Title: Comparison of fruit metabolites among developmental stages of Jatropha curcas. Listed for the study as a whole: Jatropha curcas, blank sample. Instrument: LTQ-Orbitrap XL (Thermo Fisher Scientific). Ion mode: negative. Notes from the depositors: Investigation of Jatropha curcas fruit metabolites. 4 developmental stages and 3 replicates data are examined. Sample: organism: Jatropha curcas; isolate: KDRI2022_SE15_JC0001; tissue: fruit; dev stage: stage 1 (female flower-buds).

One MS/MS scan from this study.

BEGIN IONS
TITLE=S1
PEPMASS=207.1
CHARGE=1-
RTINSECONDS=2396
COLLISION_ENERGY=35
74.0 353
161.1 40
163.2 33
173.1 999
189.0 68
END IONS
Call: Tentative composition C10H11N2OS-. Possibly formed in the source.
